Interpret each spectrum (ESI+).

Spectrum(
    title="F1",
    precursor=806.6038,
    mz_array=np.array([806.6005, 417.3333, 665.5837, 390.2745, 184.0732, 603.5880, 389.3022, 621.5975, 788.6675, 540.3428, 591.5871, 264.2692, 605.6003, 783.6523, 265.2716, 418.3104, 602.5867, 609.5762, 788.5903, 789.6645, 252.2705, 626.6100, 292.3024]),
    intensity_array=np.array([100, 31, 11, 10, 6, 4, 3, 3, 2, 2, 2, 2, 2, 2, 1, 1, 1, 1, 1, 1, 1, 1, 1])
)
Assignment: Composition C47H85NO7P+; not identified further. Retention 467 s.

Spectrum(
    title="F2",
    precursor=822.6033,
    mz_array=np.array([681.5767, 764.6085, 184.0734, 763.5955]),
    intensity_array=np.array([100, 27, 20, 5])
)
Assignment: Composition C47H85NO8P+; not identified further. Retention 452 s.

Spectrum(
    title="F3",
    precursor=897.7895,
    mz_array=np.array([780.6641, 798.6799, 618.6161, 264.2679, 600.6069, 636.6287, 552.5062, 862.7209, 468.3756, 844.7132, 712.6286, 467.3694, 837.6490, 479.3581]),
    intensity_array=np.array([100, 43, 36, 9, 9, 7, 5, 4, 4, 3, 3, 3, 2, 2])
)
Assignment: Ion formula probably C53H105N2O8+. This scan alone may not settle the call. Retention 493 s.

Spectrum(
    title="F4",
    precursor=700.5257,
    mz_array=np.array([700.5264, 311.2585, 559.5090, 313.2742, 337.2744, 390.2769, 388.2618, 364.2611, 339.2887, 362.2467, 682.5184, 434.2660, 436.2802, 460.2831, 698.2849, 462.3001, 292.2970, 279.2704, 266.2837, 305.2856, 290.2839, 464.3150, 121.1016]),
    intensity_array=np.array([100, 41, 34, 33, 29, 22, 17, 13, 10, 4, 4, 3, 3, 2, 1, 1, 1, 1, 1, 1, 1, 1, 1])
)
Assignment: Likely formula C39H74NO7P ([M+H]+, ion C39H75NO7P+). Likely class: Glycerophospholipids. This scan alone may not settle the call. Retention 410 s.
Peak assignments: 311.2585: C19H35O3+; 313.2742: C19H37O3+; 337.2744: C21H37O3+; 339.2887: C21H39O3+; 364.2611: C18H39NO4P+; 388.2618: C20H39NO4P+; 390.2769: C20H41NO4P+; 434.2660: C21H41NO6P+; 436.2802: C21H43NO6P+; 460.2831: C23H43NO6P+; 559.5090: C37H67O3+ loss of C2H8NO4P; 682.5184: C39H73NO6P+ loss of H2O; 700.5264: precursor

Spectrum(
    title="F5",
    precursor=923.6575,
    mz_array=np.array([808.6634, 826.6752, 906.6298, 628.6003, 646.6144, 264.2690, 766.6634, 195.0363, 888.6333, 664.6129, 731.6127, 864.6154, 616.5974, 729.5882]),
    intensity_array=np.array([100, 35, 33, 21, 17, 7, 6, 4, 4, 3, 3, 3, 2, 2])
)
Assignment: A weak lead: SHexCer 42:2;O3, C48H91NO12S, [M+NH4]+. This ion alone may not settle the call. Retention 399 s.
Peak assignments: 264.2690: C18H34N+; 646.6144: C42H80NO3+; 826.6752: C48H92NO9+ loss of H3NO3S; 906.6298: C48H92NO12S+ loss of NH3

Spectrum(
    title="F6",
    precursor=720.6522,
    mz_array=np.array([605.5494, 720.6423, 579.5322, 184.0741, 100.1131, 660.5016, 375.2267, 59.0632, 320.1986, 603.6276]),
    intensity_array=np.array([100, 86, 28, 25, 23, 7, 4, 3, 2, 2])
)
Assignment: Low-mass fragments fit 100.1131 C6H14N+. Candidate ion formulas, none certain: C45H86NO5+ (score 0.13, explains 74%). Retention 490 s.

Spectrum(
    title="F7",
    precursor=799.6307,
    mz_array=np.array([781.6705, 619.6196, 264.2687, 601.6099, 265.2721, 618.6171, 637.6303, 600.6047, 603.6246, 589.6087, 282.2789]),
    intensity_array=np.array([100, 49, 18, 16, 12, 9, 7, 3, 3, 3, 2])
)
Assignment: Ion formula probably C45H88N2O7P+. This ion alone may not settle the call. Retention 494 s.

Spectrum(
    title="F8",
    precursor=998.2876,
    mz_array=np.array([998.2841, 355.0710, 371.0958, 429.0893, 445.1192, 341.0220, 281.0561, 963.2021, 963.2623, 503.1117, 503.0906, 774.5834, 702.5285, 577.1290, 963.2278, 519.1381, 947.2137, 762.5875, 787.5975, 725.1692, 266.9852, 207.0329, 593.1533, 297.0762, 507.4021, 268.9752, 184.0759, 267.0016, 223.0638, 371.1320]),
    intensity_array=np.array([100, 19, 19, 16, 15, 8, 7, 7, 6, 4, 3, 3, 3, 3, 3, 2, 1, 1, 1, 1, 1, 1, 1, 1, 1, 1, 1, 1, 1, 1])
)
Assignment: Reads as siloxane background ion. Retention 437 s.

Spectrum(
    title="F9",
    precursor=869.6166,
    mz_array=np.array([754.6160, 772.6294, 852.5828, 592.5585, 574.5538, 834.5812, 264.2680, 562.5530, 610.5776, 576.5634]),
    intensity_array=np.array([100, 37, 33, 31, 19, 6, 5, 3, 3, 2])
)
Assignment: Ion formula probably C44H89N2O12S+. This ion alone may not settle the call. Retention 363 s.
Peak assignments: 264.2680: C18H34N+; 574.5538: C38H72NO2+; 772.6294: C44H86NO9+ loss of H3NO3S; 834.5812: C44H84NO11S+ loss of H2O + NH3; 852.5828: C44H86NO12S+ loss of NH3

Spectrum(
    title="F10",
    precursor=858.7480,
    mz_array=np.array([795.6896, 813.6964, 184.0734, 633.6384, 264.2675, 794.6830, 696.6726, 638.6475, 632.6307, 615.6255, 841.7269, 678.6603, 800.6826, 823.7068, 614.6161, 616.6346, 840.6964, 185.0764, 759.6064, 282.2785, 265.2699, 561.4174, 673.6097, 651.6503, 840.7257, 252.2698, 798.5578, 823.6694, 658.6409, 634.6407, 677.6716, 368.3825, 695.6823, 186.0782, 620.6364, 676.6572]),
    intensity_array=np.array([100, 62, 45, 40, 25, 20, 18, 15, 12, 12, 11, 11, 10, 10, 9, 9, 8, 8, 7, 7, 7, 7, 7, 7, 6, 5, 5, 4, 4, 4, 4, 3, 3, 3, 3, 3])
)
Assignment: Precursor loses NH3 to 841.7269, C2H7N to 813.6964. Retention 503 s.

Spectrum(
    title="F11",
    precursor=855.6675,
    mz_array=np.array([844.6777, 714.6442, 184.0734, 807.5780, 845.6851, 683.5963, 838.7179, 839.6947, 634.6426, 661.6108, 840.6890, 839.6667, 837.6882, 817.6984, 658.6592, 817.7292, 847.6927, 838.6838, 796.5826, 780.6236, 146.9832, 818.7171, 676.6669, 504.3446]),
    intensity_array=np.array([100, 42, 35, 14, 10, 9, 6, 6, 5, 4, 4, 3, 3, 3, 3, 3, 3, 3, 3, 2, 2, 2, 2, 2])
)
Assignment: Ion formula probably C47H97KN2O6P+. This ion alone may not settle the call. Retention 522 s.

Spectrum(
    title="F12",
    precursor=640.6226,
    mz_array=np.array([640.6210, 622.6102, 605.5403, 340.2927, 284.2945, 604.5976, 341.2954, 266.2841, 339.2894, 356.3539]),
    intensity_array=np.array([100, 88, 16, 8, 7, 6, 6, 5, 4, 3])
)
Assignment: A weak lead: Cer 40:0;O3, C40H81NO4, [M+H]+. Retention 482 s.
Peak assignments: 266.2841: C18H36N+; 284.2945: C18H38NO+; 339.2894: C21H39O3+; 622.6102: C40H80NO3+ loss of H2O; 640.6210: precursor

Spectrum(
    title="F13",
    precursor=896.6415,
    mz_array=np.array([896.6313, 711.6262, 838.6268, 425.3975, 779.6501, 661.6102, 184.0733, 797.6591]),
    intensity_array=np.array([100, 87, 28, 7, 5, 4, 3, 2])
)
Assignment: Likely the lipid PS 44:4 (C50H90NO10P, [M+H]+). Retention 463 s.
Peak assignments: 425.3975: C27H53O3+; 661.6102: C43H81O4+; 711.6262: C47H83O4+ loss of C3H8NO6P; 838.6268: C48H89NO8P+ loss of C2H2O2; 896.6313: precursor

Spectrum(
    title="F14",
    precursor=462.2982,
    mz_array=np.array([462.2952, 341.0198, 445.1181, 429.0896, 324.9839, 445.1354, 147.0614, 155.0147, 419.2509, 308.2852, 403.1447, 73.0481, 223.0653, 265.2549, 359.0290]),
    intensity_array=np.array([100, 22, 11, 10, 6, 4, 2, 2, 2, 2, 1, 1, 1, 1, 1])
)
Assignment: Reads as siloxane background ion. Retention 471 s.

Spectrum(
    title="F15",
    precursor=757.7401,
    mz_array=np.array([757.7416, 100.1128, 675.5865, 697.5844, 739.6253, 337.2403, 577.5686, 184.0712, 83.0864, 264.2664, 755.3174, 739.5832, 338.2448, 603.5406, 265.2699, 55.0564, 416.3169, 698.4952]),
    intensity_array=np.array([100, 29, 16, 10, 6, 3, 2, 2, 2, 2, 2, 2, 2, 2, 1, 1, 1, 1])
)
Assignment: Low-mass fragments fit 100.1128 C6H14N+, 83.0864 C6H11+. Retention 561 s.

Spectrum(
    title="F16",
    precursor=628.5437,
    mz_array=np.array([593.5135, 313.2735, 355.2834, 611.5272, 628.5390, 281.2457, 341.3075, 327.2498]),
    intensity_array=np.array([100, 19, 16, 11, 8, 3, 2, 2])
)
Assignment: Ion formula probably C37H74NO6+. Retention 397 s.
Peak assignments: 313.2735: C19H37O3+; 355.2834: C21H39O4+; 593.5135: C37H69O5+ loss of H2O + NH3; 611.5272: C37H71O6+ loss of NH3

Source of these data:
Species: Mus musculus
Genotype: wild type
Method: QTOF positive mode
Treatment: high-fat diet (54% kcal lard)
Material: sciatic nerve
Strain: BTBR
Time: 36 weeks of age
Title: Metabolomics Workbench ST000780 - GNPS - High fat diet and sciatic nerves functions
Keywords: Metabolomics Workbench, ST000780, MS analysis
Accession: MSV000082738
